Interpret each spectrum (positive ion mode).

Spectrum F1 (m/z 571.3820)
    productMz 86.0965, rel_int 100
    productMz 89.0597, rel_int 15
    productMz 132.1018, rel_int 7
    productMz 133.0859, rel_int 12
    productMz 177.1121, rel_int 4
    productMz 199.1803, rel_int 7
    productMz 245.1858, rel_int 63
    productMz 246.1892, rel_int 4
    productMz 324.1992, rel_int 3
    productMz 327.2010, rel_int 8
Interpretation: By mass alone: 89.0597 C4H9O2+, 86.0965 C5H12N+. Often a marker: 89.0597 (polyethylene glycol unit), 86.0965 (leucine or isoleucine immonium); isomers are possible. No formula scored well. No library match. RT = 2.1 min

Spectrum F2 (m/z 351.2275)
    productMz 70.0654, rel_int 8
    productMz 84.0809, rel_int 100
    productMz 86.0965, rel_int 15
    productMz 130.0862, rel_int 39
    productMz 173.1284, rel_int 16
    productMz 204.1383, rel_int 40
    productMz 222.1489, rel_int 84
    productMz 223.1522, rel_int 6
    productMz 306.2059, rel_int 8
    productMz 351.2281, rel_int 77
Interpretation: By mass alone: 130.0862 C6H12NO2+, 86.0965 C5H12N+, 84.0809 C5H10N+. Often a marker: 84.0809 (lysine or pipecolate immonium); isomers are possible. Candidate ion formulas, none certain: C19H31N2O4+, score 0.51. If right, neutral C19H30N2O4, [M+H]+. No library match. RT = 1.9 min

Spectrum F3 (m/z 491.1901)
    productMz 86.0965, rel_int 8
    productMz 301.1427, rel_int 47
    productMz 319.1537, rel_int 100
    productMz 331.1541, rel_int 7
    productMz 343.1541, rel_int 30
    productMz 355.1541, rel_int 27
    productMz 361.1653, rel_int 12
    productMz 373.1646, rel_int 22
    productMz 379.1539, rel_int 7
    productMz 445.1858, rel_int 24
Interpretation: Precursor loses CH2O2 to 445.1858. By mass alone: 86.0965 C5H12N+. No formula scored well. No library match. RT = 1.9 min

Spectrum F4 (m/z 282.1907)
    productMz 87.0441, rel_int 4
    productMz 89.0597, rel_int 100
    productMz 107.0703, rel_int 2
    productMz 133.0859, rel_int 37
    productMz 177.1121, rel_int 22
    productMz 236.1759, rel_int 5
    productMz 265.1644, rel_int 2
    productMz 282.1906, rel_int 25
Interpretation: Likely 18-Crown-6, C1COCCOCCOCCOCCOCCO1 (C12H24O6, [M+NH4]+). Likely class: Organooxygen compounds. RT = 2.2 min.
Candidates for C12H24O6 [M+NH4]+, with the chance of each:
- 18-Crown-6, C1COCCOCCOCCOCCOCCO1: 0.79
- other: 0.21

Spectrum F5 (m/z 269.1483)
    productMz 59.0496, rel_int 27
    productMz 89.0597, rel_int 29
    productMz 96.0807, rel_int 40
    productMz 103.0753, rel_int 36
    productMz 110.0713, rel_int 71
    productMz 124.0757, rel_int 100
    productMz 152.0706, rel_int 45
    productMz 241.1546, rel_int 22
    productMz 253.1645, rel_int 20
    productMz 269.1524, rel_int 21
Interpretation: Precursor loses CO to 241.1546. By mass alone: 152.0706 C8H10NO2+, 124.0757 C7H10NO+, 96.0807 C6H10N+. No formula scored well. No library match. RT = 2.0 min

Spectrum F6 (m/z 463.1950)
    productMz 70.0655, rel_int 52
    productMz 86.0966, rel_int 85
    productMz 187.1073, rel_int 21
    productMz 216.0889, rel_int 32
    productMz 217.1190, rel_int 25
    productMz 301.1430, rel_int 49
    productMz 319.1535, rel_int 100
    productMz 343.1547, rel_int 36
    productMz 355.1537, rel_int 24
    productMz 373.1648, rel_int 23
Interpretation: Precursor loses C6H10O5 to 301.1430. By mass alone: 86.0966 C5H12N+, 70.0655 C4H8N+. Often a marker: 86.0966 (leucine or isoleucine immonium), 70.0655 (proline immonium); isomers are possible. No formula scored well. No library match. RT = 2.1 min

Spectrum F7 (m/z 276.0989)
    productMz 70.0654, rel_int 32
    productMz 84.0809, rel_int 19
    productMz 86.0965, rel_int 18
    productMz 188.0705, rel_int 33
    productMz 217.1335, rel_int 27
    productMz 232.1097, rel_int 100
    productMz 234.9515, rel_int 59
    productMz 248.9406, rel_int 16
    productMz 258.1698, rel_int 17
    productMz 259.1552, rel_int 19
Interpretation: Probably not a sample metabolite as such: calcium adduct ion, CaC9H20N2O5+. RT = 1.8 min

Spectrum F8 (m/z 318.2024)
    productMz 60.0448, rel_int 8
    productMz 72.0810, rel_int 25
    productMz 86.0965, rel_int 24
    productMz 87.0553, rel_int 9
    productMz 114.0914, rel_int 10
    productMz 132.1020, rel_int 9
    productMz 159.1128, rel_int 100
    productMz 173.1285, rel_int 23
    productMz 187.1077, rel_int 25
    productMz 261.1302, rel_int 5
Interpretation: [M+H]+ of C14H27N3O5; a weak lead is Ser-Val-Leu, CC(C)CC(NC(=O)C(NC(=O)C(N)CO)C(C)C)C(=O)O or something close to it. Likely class: Carboxylic acids and derivatives. RT = 1.8 min.
Candidates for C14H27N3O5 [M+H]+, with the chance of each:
- Ser-Val-Ile, CCC(C)C(NC(=O)C(NC(=O)C(N)CO)C(C)C)C(=O)O: 0.20
- Ser-Val-Leu, CC(C)CC(NC(=O)C(NC(=O)C(N)CO)C(C)C)C(=O)O: 0.15
- Ser-Leu-Val, CC(C)CC(NC(=O)C(N)CO)C(=O)NC(C(=O)O)C(C)C: 0.07
- other: 0.58

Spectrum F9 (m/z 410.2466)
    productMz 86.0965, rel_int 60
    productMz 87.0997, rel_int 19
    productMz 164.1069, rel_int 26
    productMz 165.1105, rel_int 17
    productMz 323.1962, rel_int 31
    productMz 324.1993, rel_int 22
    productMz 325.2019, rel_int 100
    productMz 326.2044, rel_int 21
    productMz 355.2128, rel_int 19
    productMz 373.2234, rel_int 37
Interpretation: By mass alone: 86.0965 C5H12N+. Often a marker: 86.0965 (leucine or isoleucine immonium); isomers are possible. No formula scored well. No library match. RT = 1.9 min

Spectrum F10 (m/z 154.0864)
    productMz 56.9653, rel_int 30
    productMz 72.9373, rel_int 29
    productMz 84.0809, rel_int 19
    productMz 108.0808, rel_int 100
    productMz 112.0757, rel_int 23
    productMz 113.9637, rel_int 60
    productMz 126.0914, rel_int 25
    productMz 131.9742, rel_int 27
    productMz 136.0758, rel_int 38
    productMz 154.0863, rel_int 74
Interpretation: Precursor loses H2O to 136.0758, CO to 126.0914, C2H2O to 112.0757, CH2O2 to 108.0808. Ion formula C8H12NO2+; adduct and structure open. A better scan would help confirm this. RT = 1.8 min

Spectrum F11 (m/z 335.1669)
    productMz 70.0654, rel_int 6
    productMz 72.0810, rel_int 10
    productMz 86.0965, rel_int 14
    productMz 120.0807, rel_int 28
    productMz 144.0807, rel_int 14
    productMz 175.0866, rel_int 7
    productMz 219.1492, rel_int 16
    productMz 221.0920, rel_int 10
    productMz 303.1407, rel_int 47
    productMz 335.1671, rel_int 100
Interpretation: Precursor loses CH4O to 303.1407. By mass alone: 120.0807 C8H10N+, 86.0965 C5H12N+, 72.0810 C4H10N+. Often a marker: 120.0807 (phenylalanine immonium), 86.0965 (leucine or isoleucine immonium); isomers are possible. No formula scored well. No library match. RT = 1.8 min

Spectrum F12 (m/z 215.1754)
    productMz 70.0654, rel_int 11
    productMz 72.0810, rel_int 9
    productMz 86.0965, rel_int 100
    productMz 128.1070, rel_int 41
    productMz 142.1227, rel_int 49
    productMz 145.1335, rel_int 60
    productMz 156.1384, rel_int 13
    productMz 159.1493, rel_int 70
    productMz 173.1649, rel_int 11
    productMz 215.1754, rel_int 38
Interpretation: Precursor loses C2H2O to 173.1649. Likely N-[5-(propanoylamino)pentyl]propanamide, CCC(=O)NCCCCCNC(=O)CC (C11H22N2O2, [M+H]+). Likely class: Carboxylic acids and derivatives. RT = 2.1 min.
Candidates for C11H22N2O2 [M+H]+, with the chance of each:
- N-[5-(propanoylamino)pentyl]propanamide, CCC(=O)NCCCCCNC(=O)CC: 0.72
- other: 0.28

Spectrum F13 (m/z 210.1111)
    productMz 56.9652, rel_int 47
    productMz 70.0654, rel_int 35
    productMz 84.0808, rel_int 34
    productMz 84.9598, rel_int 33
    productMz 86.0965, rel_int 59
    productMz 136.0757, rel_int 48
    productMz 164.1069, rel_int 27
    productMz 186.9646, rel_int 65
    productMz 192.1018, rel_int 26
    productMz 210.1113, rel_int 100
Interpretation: Precursor loses H2O to 192.1018, CH2O2 to 164.1069. Ion C11H16NO3+, likely [M+H]+ of C11H15NO3; structure open. A better scan would help confirm this. RT = 1.9 min.
Candidates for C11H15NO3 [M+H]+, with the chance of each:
- 2-(2-formylpyrrol-1-yl)-3-methylpentanoic acid, CCC(C)C(C(=O)O)n1cccc1C=O: 0.19
- 3-methyl-2-(2-oxo-3H-azepin-1-yl)butanoic acid, CC(C)C(C(=O)O)N1C=CC=CCC1=O: 0.08
- other: 0.73

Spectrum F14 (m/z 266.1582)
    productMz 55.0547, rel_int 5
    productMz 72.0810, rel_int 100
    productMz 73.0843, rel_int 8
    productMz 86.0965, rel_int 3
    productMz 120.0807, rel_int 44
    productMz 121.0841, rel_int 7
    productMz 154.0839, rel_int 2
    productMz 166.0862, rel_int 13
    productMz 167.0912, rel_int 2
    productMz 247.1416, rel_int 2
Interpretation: [M+H]+ of C14H20N2O3; probably Phenylalanylvaline, CC(C)C(NC(=O)C(N)Cc1ccccc1)C(=O)O or a near isomer. Likely class: Carboxylic acids and derivatives. The selected precursor is its M+1 isotope peak. RT = 1.8 min

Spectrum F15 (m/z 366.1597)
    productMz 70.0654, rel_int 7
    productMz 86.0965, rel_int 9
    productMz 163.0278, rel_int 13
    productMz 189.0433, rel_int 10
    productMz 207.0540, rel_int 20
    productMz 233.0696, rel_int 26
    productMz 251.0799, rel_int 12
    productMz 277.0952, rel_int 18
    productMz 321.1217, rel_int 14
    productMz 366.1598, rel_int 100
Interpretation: By mass alone: 86.0965 C5H12N+, 70.0654 C4H8N+. Often a marker: 86.0965 (leucine or isoleucine immonium), 70.0654 (proline immonium); isomers are possible. No formula scored well. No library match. RT = 2.1 min

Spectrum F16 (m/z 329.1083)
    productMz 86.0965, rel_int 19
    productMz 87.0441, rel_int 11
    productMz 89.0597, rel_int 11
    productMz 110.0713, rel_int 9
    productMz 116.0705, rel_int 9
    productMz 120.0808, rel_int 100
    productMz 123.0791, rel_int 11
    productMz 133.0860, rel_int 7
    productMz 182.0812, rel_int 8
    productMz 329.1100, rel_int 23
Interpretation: By mass alone: 120.0808 C8H10N+, 87.0441 C4H7O2+, 86.0965 C5H12N+. Often a marker: 120.0808 (phenylalanine immonium), 86.0965 (leucine or isoleucine immonium); isomers are possible. Candidate ion formulas, none certain: C12H17N4O7+, score 0.48. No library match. RT = 1.9 min

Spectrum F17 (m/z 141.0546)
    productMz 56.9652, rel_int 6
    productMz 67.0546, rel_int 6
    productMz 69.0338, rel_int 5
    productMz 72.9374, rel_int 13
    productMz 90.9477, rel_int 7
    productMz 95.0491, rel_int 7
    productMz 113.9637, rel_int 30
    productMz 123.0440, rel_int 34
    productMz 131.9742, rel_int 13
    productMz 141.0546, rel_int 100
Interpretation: Precursor loses H2O to 123.0440, CH2O2 to 95.0491, C2H2O3 to 67.0546. Fragment formulas: 123.0440 C7H7O2+, 95.0491 C6H7O+, 69.0338 C4H5O+, 67.0546 C5H7+. Ion formula C7H9O3+; adduct and structure open. RT = 2.0 min

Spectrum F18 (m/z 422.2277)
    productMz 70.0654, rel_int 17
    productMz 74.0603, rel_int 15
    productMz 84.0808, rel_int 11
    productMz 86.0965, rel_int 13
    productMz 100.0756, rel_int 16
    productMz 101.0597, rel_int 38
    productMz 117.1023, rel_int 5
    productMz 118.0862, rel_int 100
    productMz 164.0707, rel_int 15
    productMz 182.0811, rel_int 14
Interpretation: By mass alone: 118.0862 C5H12NO2+, 101.0597 C5H9O2+, 70.0654 C4H8N+. Often a marker: 70.0654 (proline immonium); isomers are possible. Candidate ion formulas, none certain: C21H32N3O6+, score 0.38. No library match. RT = 2.0 min

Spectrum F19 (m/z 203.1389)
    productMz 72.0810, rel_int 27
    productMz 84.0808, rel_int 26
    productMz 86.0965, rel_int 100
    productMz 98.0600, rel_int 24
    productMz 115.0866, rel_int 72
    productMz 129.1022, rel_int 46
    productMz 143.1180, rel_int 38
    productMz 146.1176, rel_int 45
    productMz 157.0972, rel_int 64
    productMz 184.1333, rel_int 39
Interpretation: Precursor loses C2H6O to 157.0972, C2H4O2 to 143.1180. Ion C9H19N2O3+, likely [M+H]+ of C9H18N2O3; structure open. A better scan would help confirm this. RT = 2.0 min

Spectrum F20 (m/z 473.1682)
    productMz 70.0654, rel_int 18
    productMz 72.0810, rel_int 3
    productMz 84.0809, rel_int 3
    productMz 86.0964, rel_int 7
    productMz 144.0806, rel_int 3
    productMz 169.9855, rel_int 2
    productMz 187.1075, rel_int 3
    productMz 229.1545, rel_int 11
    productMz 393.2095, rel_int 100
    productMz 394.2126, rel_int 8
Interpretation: By mass alone: 86.0964 C5H12N+, 70.0654 C4H8N+. Often a marker: 70.0654 (proline immonium); isomers are possible. No formula scored well. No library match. RT = 1.8 min

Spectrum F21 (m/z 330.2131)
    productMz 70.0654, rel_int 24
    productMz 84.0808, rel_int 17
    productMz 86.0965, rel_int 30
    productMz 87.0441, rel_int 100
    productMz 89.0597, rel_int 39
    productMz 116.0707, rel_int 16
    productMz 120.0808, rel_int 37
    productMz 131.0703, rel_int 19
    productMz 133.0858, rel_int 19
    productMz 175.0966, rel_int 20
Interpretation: Ion formula probably C13H32NO8+. Another ion of the same compound would help confirm this. RT = 1.8 min

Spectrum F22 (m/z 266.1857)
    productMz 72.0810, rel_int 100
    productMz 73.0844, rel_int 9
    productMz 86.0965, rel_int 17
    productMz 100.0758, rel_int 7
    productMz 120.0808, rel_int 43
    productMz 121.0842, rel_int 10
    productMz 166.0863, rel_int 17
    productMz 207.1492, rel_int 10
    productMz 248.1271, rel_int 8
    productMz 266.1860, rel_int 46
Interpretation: Ion C14H24N3O2+, likely [M+NH4]+ of C14H20N2O2; structure open. A better scan would help confirm this. RT = 1.9 min

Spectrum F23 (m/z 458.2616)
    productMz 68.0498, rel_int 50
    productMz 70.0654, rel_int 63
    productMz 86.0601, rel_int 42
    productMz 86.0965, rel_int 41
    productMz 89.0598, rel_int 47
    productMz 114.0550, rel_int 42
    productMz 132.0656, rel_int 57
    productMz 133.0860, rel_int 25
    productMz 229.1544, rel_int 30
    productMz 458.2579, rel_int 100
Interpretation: Ion formula probably C19H40NO11+. A better scan would help confirm this. RT = 2.0 min

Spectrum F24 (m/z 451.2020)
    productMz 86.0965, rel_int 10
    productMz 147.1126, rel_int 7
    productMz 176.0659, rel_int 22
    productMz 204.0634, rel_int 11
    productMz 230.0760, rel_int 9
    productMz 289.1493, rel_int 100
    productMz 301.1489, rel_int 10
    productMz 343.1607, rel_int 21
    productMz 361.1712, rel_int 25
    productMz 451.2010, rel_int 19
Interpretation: Precursor loses C6H10O5 to 289.1493. By mass alone: 147.1126 C6H15N2O2+, 86.0965 C5H12N+. Candidate ion formulas, none certain: C19H36N2O6PS+, score 0.14. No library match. RT = 1.9 min

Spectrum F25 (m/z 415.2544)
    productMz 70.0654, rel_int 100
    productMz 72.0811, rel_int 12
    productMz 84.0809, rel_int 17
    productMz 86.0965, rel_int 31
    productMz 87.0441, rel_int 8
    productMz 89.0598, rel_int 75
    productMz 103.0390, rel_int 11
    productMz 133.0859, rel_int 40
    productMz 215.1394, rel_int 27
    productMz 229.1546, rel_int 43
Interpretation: Ion C19H35N4O6+, likely [M+H]+ of C19H34N4O6; structure open. A better scan would help confirm this. RT = 1.8 min

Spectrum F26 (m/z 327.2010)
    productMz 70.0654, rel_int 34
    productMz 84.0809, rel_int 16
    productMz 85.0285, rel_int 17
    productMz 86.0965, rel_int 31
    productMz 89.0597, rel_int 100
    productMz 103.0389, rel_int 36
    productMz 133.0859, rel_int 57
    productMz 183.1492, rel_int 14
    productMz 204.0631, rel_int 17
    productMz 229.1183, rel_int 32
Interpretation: By mass alone: 103.0389 C4H7O3+, 89.0597 C4H9O2+, 70.0654 C4H8N+. Often a marker: 89.0597 (polyethylene glycol unit), 70.0654 (proline immonium); isomers are possible. Candidate ion formulas, none certain: C15H27N4O4+, score 0.59. If right, neutral C15H26N4O4, [M+H]+. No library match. RT = 1.8 min

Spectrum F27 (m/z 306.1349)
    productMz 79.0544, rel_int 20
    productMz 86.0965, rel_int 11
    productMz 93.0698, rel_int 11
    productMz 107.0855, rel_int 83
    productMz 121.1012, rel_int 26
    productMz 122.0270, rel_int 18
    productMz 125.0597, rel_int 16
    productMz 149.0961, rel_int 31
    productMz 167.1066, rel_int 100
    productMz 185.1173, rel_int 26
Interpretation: Fragments: 185.1173 C10H17O3+, 167.1066 C10H15O2+, 149.0961 C10H13O+, 107.0855 C8H11+. Ion C13H24NO5S+, likely [M+H]+ of C13H23NO5S; structure open. Likely class: Carboxylic acids and derivatives. RT = 2.0 min

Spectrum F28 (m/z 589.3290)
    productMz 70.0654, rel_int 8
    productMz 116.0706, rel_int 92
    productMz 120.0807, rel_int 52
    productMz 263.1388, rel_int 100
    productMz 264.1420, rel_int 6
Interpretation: By mass alone: 120.0807 C8H10N+, 116.0706 C5H10NO2+, 70.0654 C4H8N+. Often a marker: 120.0807 (phenylalanine immonium); isomers are possible. Candidate ion formulas, none certain: C32H49N2O6S+, score 0.17. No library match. RT = 2.1 min

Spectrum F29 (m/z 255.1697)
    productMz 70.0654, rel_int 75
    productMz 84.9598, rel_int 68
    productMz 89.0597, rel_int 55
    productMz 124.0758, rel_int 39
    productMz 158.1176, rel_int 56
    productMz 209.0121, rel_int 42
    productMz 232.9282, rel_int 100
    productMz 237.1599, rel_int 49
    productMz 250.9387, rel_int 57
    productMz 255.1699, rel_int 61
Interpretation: Precursor loses H2O to 237.1599. Ion formula probably C13H23N2O3+. A better scan would help confirm this. RT = 1.9 min

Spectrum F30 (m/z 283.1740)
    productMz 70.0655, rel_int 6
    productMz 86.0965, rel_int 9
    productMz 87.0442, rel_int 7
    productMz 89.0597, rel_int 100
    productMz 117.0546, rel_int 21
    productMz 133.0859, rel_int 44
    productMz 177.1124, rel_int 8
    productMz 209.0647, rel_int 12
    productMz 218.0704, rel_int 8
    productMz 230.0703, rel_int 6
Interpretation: Tentatively Hexaethylene glycol, OCCOCCOCCOCCOCCOCCO (C12H26O7, [M+H]+). RT = 2.1 min.
Candidates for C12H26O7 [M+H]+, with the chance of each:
- Hexaethylene glycol, OCCOCCOCCOCCOCCOCCO: 0.56
- other: 0.44

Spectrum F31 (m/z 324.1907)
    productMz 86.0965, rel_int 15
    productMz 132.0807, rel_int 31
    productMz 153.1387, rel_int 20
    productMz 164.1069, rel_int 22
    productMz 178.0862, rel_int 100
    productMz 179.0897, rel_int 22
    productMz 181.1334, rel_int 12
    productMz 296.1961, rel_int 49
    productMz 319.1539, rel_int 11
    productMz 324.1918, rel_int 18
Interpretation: Precursor loses CO to 296.1961. Ion formula probably C16H26N3O4+. RT = 1.9 min

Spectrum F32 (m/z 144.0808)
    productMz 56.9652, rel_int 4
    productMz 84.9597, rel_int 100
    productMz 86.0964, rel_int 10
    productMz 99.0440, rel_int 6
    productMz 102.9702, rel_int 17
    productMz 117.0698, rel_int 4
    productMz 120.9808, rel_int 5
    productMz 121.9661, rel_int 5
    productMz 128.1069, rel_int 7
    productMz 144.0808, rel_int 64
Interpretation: Ion formula probably C10H10N+. Much of the strong signal is not assigned to this ion. RT = 1.8 min

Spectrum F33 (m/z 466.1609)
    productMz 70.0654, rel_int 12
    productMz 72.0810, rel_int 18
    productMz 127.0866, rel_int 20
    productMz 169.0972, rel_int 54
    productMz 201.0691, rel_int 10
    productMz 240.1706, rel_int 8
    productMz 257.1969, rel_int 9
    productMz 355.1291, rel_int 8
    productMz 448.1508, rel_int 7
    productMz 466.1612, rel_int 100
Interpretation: Precursor loses H2O to 448.1508. By mass alone: 169.0972 C8H13N2O2+, 127.0866 C6H11N2O+, 72.0810 C4H10N+. Candidate ion formulas, none certain: C25H28N3O2S2+, score 0.34; C19H29N3NaO7S+, score 0.20. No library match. RT = 1.8 min

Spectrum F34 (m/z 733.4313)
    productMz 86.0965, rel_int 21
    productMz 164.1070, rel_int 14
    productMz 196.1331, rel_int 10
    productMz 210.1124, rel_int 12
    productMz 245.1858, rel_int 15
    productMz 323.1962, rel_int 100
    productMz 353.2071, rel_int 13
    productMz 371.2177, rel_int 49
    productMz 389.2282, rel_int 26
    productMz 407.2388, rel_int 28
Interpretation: By mass alone: 164.1070 C10H14NO+, 86.0965 C5H12N+. Often a marker: 86.0965 (leucine or isoleucine immonium); isomers are possible. No formula scored well. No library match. RT = 2.1 min

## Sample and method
Sample origin: Homo sapiens
Acquired on: Q Exactive
Study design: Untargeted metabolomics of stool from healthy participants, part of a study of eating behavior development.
Method: C18 RP-UHPLC, Q Exactive, positive mode
Material: stool
Extract: ethanol-water (9:1)
Clinical group: healthy
Data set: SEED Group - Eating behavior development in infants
Keywords: Metabolomics
MassIVE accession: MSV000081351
